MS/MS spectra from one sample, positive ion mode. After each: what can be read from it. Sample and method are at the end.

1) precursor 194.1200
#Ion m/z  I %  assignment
58.066  15  C3H8N+
70.065  4  C4H8N+
87.044  4  C4H7O2+
89.060  26
93.070  4  C7H9+
105.070  4  C8H9+ loss of C3H7NO2
107.049  4  C7H7O+ loss of C4H9NO
109.959  7
119.086  4  C9H11+ loss of C2H5NO2
133.086  5
135.044  41  C8H7O2+ loss of C3H9N
135.080  8  C9H11O+ loss of C2H5NO
149.060  6  C9H9O2+ loss of C2H7N
149.096  4  C10H13O+ loss of CH3NO
161.060  4
170.973  8
176.107  5  C11H14NO+ loss of H2O
194.118  100  C11H16NO2+ (precursor)
Call: Likely formula C11H15NO2 ([M+H]+, ion C11H16NO2+). Confidence 0.86. It comes off at 0.7 min.

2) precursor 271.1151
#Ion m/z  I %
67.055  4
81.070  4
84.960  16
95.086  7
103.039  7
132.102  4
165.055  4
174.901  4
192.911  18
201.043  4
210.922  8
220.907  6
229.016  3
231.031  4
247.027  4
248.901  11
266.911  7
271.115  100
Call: Best ion formula, uncertain: C11H20NaO6+. It comes off at 0.7 min.

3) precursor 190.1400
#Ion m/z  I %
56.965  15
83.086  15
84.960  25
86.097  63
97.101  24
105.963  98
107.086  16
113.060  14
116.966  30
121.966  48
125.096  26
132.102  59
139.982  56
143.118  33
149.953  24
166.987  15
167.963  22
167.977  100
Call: Formula: undetermined. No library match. It comes off at 0.7 min.

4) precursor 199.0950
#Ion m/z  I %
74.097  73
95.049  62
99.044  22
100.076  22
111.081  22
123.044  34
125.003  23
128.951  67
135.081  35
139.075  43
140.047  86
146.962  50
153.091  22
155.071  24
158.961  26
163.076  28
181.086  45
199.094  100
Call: Formula: undetermined. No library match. It comes off at 0.7 min.

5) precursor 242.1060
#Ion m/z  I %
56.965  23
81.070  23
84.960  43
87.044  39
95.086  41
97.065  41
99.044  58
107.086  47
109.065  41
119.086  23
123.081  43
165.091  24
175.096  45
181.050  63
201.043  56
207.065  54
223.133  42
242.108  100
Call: Fragments with one fitting formula: 119.086 C9H11+, 107.086 C8H11+, 95.086 C7H11+, 81.070 C6H9+. Formula: undetermined. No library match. It comes off at 0.7 min.

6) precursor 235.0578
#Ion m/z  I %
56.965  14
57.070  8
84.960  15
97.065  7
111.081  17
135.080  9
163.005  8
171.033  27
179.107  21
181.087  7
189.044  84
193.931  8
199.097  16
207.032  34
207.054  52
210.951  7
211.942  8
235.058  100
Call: Best ion formula, uncertain: C10H12NaO5+. A better scan would help confirm this. Much of the strong signal is not assigned to this ion. It comes off at 0.7 min.

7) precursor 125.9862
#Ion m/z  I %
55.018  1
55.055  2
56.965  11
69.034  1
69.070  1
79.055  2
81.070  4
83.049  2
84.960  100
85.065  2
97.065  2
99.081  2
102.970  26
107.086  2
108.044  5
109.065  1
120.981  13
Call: Probably not a sample metabolite as such: calcium adduct ion, CaC3H4NO2+. Confidence 0.65. It comes off at 0.8 min.

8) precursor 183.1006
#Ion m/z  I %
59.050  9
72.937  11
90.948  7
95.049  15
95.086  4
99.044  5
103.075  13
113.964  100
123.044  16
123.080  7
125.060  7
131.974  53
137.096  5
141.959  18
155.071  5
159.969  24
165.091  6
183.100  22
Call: Best ion formula, uncertain: C10H15O3+. A better scan would help confirm this. Much of the strong signal is not assigned to this ion. It comes off at 0.8 min.

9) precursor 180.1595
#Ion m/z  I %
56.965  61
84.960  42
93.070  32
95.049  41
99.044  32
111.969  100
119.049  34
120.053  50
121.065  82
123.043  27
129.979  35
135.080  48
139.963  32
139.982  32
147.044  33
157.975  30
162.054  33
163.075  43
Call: Best ion formula, uncertain: C8H22NO3+. This ion alone may not settle the call. Much of the strong signal is not assigned to this ion. It comes off at 0.8 min.

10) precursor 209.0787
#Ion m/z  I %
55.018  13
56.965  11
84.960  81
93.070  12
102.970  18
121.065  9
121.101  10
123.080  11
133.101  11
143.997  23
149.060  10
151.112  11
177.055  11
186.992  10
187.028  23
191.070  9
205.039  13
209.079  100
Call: Ion formula C9H14NaO4+; adduct and structure open. This ion alone may not settle the call. Much of the strong signal is not assigned to this ion. It comes off at 0.8 min.

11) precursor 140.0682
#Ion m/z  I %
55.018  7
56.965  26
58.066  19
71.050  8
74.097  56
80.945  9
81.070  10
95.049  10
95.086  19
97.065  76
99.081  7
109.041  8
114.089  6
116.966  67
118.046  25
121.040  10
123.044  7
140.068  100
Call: Ion formula C5H11NNaO2+; adduct and structure open. This ion alone may not settle the call. Much of the strong signal is not assigned to this ion. It comes off at 0.8 min.

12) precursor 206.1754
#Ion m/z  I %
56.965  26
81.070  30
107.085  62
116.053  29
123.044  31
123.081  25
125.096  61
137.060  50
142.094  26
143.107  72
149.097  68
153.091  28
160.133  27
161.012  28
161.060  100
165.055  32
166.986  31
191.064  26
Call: Best ion formula, uncertain: C10H24NO3+. Much of the strong signal is not assigned to this ion. It comes off at 0.8 min.

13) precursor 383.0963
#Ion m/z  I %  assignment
54.082  5
97.029  6  C5H5O2+
140.069  7
157.050  8  C7H9O4+
185.042  23  C6H10NaO5+
221.042  13  C9H10NaO5+
335.082  10
353.093  12
383.095  100  C15H20NaO10+ (precursor)
Call: Likely formula C15H20O10 ([M+Na]+, ion C15H20NaO10+). A better scan would help confirm this. Confidence 0.86. It comes off at 0.8 min.

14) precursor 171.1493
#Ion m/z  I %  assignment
55.055  23  C4H7+
72.045  52  C3H6NO+ loss of C6H13N
79.055  13  C6H7+ loss of C3H12N2O
83.086  27  C6H11+ loss of C3H8N2O
84.960  15
88.953  27
89.071  81  C3H9N2O+ loss of C6H10
97.065  14  C6H9O+ loss of C3H10N2
97.101  17  C7H13+ loss of C2H6N2O
107.086  15  C8H11+ loss of CH8N2O
111.044  29
111.081  14  C7H11O+ loss of C2H8N2
125.060  15
125.096  14  C8H13O+ loss of CH6N2
130.967  29
139.039  23
148.977  72
171.149  100  C9H19N2O+ (precursor)
Call: Tentatively 3-Cyclohexyl-1,1-dimethylurea, CN(C)C(=O)NC1CCCCC1 or a related isomer (C9H18N2O, [M+H]+). Confidence 0.56. It comes off at 0.9 min.
Structure candidates for C9H18N2O [M+H]+, most likely first: 30% 3-Cyclohexyl-1,1-dimethylurea, CN(C)C(=O)NC1CCCCC1 | 70% not listed

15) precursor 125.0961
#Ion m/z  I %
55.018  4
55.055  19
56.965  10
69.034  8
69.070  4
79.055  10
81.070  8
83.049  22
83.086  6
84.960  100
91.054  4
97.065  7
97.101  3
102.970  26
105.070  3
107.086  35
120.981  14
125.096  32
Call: Likely formula C8H12O ([M+H]+, ion C8H13O+). Much of the strong signal is not assigned to this ion. It comes off at 0.9 min.

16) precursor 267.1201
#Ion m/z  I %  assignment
81.070  2  C6H9+
95.086  4  C7H11+
99.044  5  C5H7O2+
107.086  2  C8H11+
109.065  4  C7H9O+
119.086  1  C9H11+
136.062  2
185.011  2
189.128  2
203.023  8
205.990  2
209.079  4  C9H14NaO4+ loss of C3H6O
209.118  5  C12H17O3+ loss of H3NaO2
220.906  2
221.033  4
243.968  7
249.150  2
267.120  100  C12H20NaO5+ (precursor)
Call: Likely formula C12H20O5 ([M+Na]+, ion C12H20NaO5+). This ion alone may not settle the call. Confidence 0.75. It comes off at 0.9 min.

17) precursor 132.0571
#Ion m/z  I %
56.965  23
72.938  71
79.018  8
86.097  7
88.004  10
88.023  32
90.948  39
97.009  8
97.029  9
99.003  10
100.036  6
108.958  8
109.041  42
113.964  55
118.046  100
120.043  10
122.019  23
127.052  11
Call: Fragments with one fitting formula: 79.018 C5H3O+. Formula: undetermined. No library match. It comes off at 0.9 min.

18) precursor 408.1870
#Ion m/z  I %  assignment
167.071  100  C9H11O3+
168.074  4
181.086  3
193.087  6  C11H13O3+
211.097  19  C11H15O4+
229.108  11  C11H17O5+
Call: Tentatively COc1cc(CC(O)CO)cc(OC)c1OC1OC(CO)C(O)C(O)C1O or a related isomer (C17H26O10, [M+NH4]+). Confidence 0.53. It comes off at 0.9 min.
Structure candidates for C17H26O10 [M+NH4]+, most likely first: 53% COc1cc(CC(O)CO)cc(OC)c1OC1OC(CO)C(O)C(O)C1O | 10% Todatriol glucoside, COc1cc(CC(O)COC2OC(CO)C(O)C(O)C2O)cc(O)c1OC | 6% COc1cc(CC(O)COC2OC(CO)C(O)C(O)C2O)cc(OC)c1O | 31% not listed

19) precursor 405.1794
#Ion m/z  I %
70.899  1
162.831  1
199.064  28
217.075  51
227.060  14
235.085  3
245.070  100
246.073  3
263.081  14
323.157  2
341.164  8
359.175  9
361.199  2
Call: Tentative formulas, best first: C16H29N4O6S+ (89% of fragment height). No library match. It comes off at 0.9 min.

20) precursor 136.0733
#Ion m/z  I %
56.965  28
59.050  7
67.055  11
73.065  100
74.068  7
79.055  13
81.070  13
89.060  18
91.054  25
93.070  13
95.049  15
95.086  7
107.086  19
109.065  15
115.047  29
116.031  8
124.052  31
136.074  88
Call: Ion formula C6H11NNaO+; adduct and structure open. This ion alone may not settle the call. It comes off at 0.9 min.

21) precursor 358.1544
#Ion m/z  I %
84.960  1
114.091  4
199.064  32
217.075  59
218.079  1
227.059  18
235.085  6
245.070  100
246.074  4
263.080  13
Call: Formula: undetermined. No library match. It comes off at 1.0 min.

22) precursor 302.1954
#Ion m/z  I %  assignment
58.066  2
62.060  6  C2H8NO+
81.070  7  C6H9+
84.081  2
102.092  100  C5H12NO+
103.095  2
123.117  28  C9H15+
128.107  4
143.107  2
151.039  3
302.196  67  C15H28NO5+ (precursor)
Call: Tentatively CC1(C)CC(OC(=O)CCC(=O)O)CC(C)(C)N1CCO (C15H27NO5, [M+H]+). Confidence 0.65. It comes off at 1.0 min.
Structure candidates for C15H27NO5 [M+H]+, most likely first: 65% CC1(C)CC(OC(=O)CCC(=O)O)CC(C)(C)N1CCO | 5% CC1(C)CC(O)CC(C)(C)N1CCOC(=O)CCC(=O)O | 4% CCON1C(C)(C)CC(OC(=O)CCC(=O)O)CC1(C)C | 3% CC(O)N1C(C)(C)CC(OC(=O)CCC(=O)O)CC1(C)C | 23% not listed

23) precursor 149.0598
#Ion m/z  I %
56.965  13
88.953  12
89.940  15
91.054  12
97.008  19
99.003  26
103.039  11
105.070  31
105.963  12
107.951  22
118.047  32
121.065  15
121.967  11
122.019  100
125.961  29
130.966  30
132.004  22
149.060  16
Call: Ion formula C9H9O2+; adduct and structure open. A better scan would help confirm this. Much of the strong signal is not assigned to this ion. It comes off at 1.0 min.

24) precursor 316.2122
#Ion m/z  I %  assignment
57.070  2
81.070  3
84.081  4  C5H10N+
85.065  7  C5H9O+
99.044  3
102.091  4  C5H12NO+
114.091  9  C6H12NO+
115.039  4  C5H7O3+
116.107  3
123.117  3
159.065  21  C7H11O4+
176.092  20  C7H14NO4+
203.059  1
216.055  2
216.123  89  C10H18NO4+
217.126  5
260.149  1
316.212  100  C16H30NO5+ (precursor)
Call: Tentatively COC(=O)CCC(=O)OCCN1C(C)(C)CC(O)CC1(C)C (C16H29NO5, [M+H]+). Confidence 0.65. It comes off at 1.0 min.
Structure candidates for C16H29NO5 [M+H]+, most likely first: 65% COC(=O)CCC(=O)OCCN1C(C)(C)CC(O)CC1(C)C | 6% C=C(CC(=O)OC)OOCCN1C(C)(C)CC(O)CC1(C)C | 3% COC(=O)CCC(=O)OCCN1C(C)(C)CCC(O)C1(C)C | 26% not listed

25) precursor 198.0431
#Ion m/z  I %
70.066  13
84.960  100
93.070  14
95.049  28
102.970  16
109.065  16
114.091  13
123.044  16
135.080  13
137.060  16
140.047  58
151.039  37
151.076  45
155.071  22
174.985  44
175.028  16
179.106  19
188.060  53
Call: Fragments with one fitting formula: 93.070 C7H9+, 70.066 C4H8N+. Formula: undetermined. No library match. It comes off at 1.0 min.

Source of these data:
Organism: Homo sapiens
MS platform: Q Exactive
Preparation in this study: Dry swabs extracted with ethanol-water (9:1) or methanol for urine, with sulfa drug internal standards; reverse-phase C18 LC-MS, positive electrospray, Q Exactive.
This injection: method: C18 positive ESI, Q Exactive; extract: ethanol-water (9:1); clinical group: healthy; material: arm skin
Title: Amerindians UrbanizationGradient
